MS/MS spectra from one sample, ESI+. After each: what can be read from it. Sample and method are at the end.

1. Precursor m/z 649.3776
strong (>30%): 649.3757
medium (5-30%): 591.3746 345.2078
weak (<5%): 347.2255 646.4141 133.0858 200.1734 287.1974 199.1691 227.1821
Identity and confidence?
Ion formula probably C32H57O13+. A better scan would help confirm this. Retention time: 5.7 min.

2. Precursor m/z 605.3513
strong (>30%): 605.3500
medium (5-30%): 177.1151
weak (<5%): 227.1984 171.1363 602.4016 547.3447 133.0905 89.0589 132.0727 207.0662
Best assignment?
Composition C28H54NaO12+; not identified further. A better scan would help confirm this. Retention time: 5.7 min.

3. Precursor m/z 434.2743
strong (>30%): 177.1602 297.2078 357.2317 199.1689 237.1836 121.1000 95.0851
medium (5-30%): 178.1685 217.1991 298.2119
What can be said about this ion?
Composition C21H40NO8+; not identified further. A better scan would help confirm this. Retention time: 5.8 min.

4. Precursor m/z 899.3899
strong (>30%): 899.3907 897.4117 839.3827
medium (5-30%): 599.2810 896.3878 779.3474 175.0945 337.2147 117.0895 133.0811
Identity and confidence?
Ion formula probably C41H64NaO20+. A better scan would help confirm this. Retention time: 5.8 min.

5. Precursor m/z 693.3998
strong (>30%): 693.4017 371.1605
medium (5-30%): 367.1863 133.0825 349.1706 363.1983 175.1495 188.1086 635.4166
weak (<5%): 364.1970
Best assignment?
Ion formula probably C32H62NaO14+. Another ion of the same compound would help confirm this. Retention time: 5.8 min.

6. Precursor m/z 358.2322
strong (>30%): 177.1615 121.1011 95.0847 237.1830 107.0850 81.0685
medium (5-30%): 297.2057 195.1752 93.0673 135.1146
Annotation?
Fragments with one fitting formula: 121.1011 C9H13+, 107.0850 C8H11+, 95.0847 C7H11+. Retention time: 5.8 min.

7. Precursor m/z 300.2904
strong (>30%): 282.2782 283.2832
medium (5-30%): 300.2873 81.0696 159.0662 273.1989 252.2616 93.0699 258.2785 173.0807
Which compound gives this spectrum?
Ion C18H38NO2+, likely [M+H]+ of C18H37NO2; structure open. Confidence 0.82. Retention time: 5.8 min.
Peak formulas, by exact mass: 81.0696 C6H9+ | 93.0699 C7H9+ | 258.2785 C16H36NO+ loss of C2H2O | 282.2782 C18H36NO+ loss of H2O | 300.2873 precursor

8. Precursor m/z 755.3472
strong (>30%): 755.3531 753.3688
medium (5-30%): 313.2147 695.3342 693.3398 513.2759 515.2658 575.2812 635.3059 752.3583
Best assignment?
Losses from the precursor: C6H12O6 to 575.2812. Retention time: 5.8 min.

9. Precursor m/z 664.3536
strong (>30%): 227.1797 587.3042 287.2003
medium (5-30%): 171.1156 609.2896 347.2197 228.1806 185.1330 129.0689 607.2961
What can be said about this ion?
Ion formula probably C31H54NO14+. Another ion of the same compound would help confirm this. Confidence 0.75. Retention time: 5.8 min.
Peak formulas, by exact mass: 129.0689 C10H9+ | 171.1156 C13H15+ | 185.1330 C14H17+ | 227.1797 C17H23+ | 287.2003 C19H27O2+ | 347.2197 C21H31O4+ | 587.3042 C29H47O12+ loss of C2H7NO2 | 607.2961 C28H47O14+ loss of C3H7N

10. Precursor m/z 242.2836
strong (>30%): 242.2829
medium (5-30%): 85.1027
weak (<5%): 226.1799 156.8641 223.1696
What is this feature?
Composition C16H36N+; not identified further. Retention time: 5.8 min.

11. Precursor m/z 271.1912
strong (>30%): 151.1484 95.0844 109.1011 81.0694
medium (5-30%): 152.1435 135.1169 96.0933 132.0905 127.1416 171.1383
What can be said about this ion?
Ion C15H27O4+, likely [M+H]+ of C15H26O4; structure open. Confidence 0.89. Retention time: 5.8 min.
Structure candidates for C15H26O4 [M+H]+, most likely first: [(Z)-2-acetyloxyundec-5-enyl] acetate, CCCCCC=CCCC(COC(C)=O)OC(C)=O 8% | CC(=O)OCCC1C(C)(C)CCCC1(C)OC(C)=O 4% | CCCCCC=CCC(CCOC(C)=O)OC(C)=O (in silico) 3% | none of these 85%
Peak formulas, by exact mass: 81.0694 C6H9+ | 95.0844 C7H11+ | 109.1011 C8H13+ | 135.1169 C10H15+ | 151.1484 C11H19+ | 171.1383 C10H19O2+

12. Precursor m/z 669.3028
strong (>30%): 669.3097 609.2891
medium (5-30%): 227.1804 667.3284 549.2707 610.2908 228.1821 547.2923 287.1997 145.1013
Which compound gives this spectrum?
Fragments with one fitting formula: 145.1013 C11H13+. Retention time: 5.8 min.

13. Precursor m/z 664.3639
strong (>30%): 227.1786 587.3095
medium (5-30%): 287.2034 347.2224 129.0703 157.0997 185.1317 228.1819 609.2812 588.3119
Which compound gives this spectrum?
Ion formula probably C35H54NO11+. Another ion of the same compound would help confirm this. Confidence 0.68. Retention time: 5.8 min.
Peak formulas, by exact mass: 129.0703 C10H9+ | 157.0997 C12H13+ | 185.1317 C14H17+ | 227.1786 C17H23+ | 347.2224 C21H31O4+ | 587.3095 C32H45NO9+•

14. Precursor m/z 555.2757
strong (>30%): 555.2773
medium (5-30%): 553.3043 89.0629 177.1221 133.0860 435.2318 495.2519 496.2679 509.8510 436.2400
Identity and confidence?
Ion formula probably C26H44NaO11+. A better scan would help confirm this. Retention time: 5.8 min.

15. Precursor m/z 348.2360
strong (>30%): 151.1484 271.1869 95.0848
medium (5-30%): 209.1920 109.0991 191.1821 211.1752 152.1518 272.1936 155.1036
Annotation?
Ion formula probably C17H34NO6+. A better scan would help confirm this. Retention time: 5.8 min.

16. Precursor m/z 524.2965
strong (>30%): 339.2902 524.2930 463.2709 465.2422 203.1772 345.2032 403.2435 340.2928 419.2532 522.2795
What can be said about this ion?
Composition C24H47NO9P+; not identified further. A better scan would help confirm this. Retention time: 5.8 min.

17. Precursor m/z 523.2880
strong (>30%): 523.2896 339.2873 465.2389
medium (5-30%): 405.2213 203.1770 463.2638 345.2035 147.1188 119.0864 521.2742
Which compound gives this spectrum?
Ion C26H44NaO9+, likely [M+Na]+ of C26H44O9; structure open. Retention time: 5.9 min.

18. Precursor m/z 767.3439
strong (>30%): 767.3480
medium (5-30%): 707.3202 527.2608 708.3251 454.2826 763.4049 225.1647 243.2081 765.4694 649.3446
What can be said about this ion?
Ion formula probably C36H56NaO16+. A better scan would help confirm this. Retention time: 5.9 min.

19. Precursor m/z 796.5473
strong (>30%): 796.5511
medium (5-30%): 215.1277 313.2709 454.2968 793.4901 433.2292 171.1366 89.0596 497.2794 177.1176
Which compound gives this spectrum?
Ion formula probably C42H80NNaO9P+. Another ion of the same compound would help confirm this. Retention time: 5.9 min.

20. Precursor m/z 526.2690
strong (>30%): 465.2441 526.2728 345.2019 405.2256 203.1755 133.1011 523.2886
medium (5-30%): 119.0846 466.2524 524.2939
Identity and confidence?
Fragments with one fitting formula: 133.1011 C10H13+, 119.0846 C9H11+. Retention time: 5.9 min.

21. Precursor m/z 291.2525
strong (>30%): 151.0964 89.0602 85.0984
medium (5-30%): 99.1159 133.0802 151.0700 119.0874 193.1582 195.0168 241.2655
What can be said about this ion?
Ion C16H35O4+, likely [M+H]+ of C16H34O4; structure open. Likely class: Organooxygen compounds. A better scan would help confirm this. Confidence 0.91. Retention time: 5.9 min.
Structure candidates for C16H34O4 [M+H]+, most likely first: 2-[2-(2-decoxyethoxy)ethoxy]ethanol, CCCCCCCCCCOCCOCCOCCO 44% | 2-[2-(2-decan-2-yloxyethoxy)ethoxy]ethanol, CCCCCCCCC(C)OCCOCCOCCO 13% | 2-[2-(2-decan-3-yloxyethoxy)ethoxy]ethanol, CCCCCCCC(CC)OCCOCCOCCO 4% | none of these 39%
Peak formulas, by exact mass: 99.1159 C7H15+ | 151.0964 C6H15O4+ | 193.1582 C13H21O+ loss of C3H14O3

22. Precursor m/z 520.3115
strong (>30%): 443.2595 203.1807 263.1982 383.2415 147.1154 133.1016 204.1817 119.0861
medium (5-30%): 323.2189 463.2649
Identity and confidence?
Ion formula probably C25H46NO10+. A better scan would help confirm this. Confidence 0.81. Retention time: 5.9 min.
Peak formulas, by exact mass: 119.0861 C9H11+ | 133.1016 C10H13+ | 147.1154 C11H15+ | 263.1982 C17H27O2+ | 323.2189 C19H31O4+ | 383.2415 C21H35O6+ | 443.2595 C23H39O8+ loss of C2H7NO2

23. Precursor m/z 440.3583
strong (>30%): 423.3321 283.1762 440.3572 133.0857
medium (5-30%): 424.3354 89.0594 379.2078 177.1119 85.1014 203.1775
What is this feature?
[M+NH4]+ of C22H46O7; a weak lead is CCCCCCCCCCOCCOCCOCCOCCOCCOCCO or something close to it. Likely class: Organooxygen compounds. Confidence 0.61. Retention time: 6.0 min.
Structure candidates for C22H46O7 [M+NH4]+, most likely first: CCCCCCCCCCOCCOCCOCCOCCOCCOCCO 61% | CC(C)CCCCCCCOCCOCCOCCOCCOCCOCCO 5% | CCCCCC(CCC)COCCOCCOCCOCCOCCOCCO 3% | none of these 31%
Peak formulas, by exact mass: 85.1014 C6H13+ | 89.0594 C4H9O2+ | 133.0857 C6H13O3+ | 203.1775 C15H23+ | 423.3321 C22H47O7+ loss of NH3 | 440.3572 precursor

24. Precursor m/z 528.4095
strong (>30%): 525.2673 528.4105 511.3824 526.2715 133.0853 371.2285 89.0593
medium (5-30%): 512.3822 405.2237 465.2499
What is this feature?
Ion C26H58NO9+, likely [M+NH4]+ of C26H54O9; structure open. Retention time: 6.0 min.

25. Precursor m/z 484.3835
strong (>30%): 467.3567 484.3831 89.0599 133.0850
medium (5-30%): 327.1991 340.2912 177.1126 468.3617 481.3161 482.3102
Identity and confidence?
[M+NH4]+ of C24H50O8; a weak lead is CCCCCCCCCCOCCOCCOCCOCCOCCOCCOCCO or something close to it. Likely class: Organooxygen compounds. Confidence 0.55. Retention time: 6.0 min.
Structure candidates for C24H50O8 [M+NH4]+, most likely first: CCCCCCCCCCOCCOCCOCCOCCOCCOCCOCCO 55% | CC(C)CCCCCCCOCCOCCOCCOCCOCCOCCOCCO 6% | none of these 39%
Peak formulas, by exact mass: 89.0599 C4H9O2+ | 133.0850 C6H13O3+ | 327.1991 C14H31O8+ | 467.3567 C24H51O8+ loss of NH3 | 484.3831 precursor

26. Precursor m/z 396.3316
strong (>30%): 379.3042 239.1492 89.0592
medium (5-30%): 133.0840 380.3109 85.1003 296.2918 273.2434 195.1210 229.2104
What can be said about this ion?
[M+NH4]+ of C20H42O6; a weak lead is 2-[2-[2-[2-(2-decoxyethoxy)ethoxy]ethoxy]ethoxy]ethanol, CCCCCCCCCCOCCOCCOCCOCCOCCO or something close to it. Likely class: Organooxygen compounds. Confidence 0.50. Retention time: 6.0 min.
Structure candidates for C20H42O6 [M+NH4]+, most likely first: 2-[2-[2-[2-(2-decoxyethoxy)ethoxy]ethoxy]ethoxy]ethanol, CCCCCCCCCCOCCOCCOCCOCCOCCO 35% | CC(C)CCCCCCCOCCOCCOCCOCCOCCO 11% | CCCCCCC(C)CCOCCOCCOCCOCCOCCO 5% | CCCCC(C)CCCCOCCOCCOCCOCCOCCO 5% | CCCCCCCC(C)COCCOCCOCCOCCOCCO 5% | none of these 39%
Peak formulas, by exact mass: 85.1003 C6H13+ | 89.0592 C4H9O2+ | 195.1210 C8H19O5+ | 239.1492 C10H23O6+ | 296.2918 C19H38NO+ | 379.3042 C20H43O6+ loss of NH3

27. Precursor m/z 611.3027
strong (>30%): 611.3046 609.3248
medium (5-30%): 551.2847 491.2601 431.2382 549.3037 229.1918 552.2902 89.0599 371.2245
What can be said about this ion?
Ion formula probably C29H48NaO12+. A better scan would help confirm this. Confidence 0.83. Retention time: 6.0 min.
Peak formulas, by exact mass: 89.0599 C4H9O2+ | 371.2245 C16H35O9+ | 431.2382 C23H36NaO6+ | 549.3037 C28H46NaO9+ loss of CH2O3 | 551.2847 C29H43O10+ loss of H5NaO2 | 611.3046 precursor

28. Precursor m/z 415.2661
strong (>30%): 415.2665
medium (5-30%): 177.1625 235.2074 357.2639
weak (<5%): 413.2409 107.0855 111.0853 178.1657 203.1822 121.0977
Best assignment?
Fragments with one fitting formula: 107.0855 C8H11+. Retention time: 6.0 min.

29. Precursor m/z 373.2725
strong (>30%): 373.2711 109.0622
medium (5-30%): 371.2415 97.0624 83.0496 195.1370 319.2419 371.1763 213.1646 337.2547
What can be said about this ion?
Ion formula probably C24H37O3+. Retention time: 6.0 min.

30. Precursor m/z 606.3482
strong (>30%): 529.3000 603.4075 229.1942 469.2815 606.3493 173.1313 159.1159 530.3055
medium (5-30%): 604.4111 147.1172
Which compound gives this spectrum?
Ion formula probably C29H52NO12+. A better scan would help confirm this. Confidence 0.77. Retention time: 6.0 min.
Peak formulas, by exact mass: 147.1172 C11H15+ | 159.1159 C12H15+ | 173.1313 C13H17+ | 229.1942 C17H25+ | 469.2815 C28H39NO5+• | 529.3000 C27H45O10+ loss of C2H7NO2 | 606.3493 precursor

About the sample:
Species: Homo sapiens
Mass spectrometer: maXis
Study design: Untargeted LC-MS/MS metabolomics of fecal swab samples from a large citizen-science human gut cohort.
This injection: material: feces; extract: 90% ethanol, resuspended in 50% methanol; clinical group: unhealthy (not otherwise specified)
Project: AmericanGut3K dataset
Accession: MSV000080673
